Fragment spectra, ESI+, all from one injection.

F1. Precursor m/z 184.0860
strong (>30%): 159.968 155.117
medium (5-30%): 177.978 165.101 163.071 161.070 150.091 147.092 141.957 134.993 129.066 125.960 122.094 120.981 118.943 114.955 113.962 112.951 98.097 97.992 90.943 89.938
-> Reads as inorganic or metal-containing ion. This scan alone may not settle the call. Retention 12.9 min.

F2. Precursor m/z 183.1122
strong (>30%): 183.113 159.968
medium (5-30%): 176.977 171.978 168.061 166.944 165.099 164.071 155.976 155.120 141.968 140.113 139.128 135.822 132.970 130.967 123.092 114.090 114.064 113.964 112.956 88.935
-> Best ion formula, uncertain: C9H15N2O2+. This scan alone may not settle the call. Much of the strong signal is not assigned to this ion. Retention 12.9 min.

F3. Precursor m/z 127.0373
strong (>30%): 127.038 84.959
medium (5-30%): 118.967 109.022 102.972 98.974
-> Reads as inorganic or metal-containing ion. This scan alone may not settle the call. Retention 13.0 min.

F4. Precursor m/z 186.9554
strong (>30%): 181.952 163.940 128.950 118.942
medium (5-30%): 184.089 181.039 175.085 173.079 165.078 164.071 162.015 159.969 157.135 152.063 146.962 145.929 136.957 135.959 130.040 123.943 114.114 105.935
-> Reads as inorganic or metal-containing ion. This scan alone may not settle the call. Retention 12.8 min.

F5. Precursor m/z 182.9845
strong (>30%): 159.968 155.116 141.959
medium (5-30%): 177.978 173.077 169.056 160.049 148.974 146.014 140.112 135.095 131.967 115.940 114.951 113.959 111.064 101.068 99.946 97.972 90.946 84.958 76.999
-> Reads as inorganic or metal-containing ion. This scan alone may not settle the call. Retention 12.5 min.

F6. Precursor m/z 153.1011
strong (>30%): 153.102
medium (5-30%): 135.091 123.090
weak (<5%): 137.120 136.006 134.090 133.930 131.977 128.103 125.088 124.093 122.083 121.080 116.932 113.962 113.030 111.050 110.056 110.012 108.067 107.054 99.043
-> C8H13N2O+; most likely C8H12N2O as [M+H]+. No structure assigned. This scan alone may not settle the call. Retention 13.0 min.
Assigned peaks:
- m/z 153.102 C8H13N2O+ precursor
- m/z 135.091 C8H11N2+
- m/z 123.090 C7H11N2+
Structure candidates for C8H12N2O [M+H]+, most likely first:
- CCc1cnc(CCO)cn1 (in silico) (4%)
- Cc1cnc(CCO)c(C)n1 (in silico) (4%)
- CCc1cncc(CCO)n1 (in silico) (4%)
- none of these (88%)

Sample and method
Organism: Escherichia coli
Instrument: maXis 4G
Sample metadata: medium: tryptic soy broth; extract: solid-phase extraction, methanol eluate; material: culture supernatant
Dataset: AMG Bloom Attack
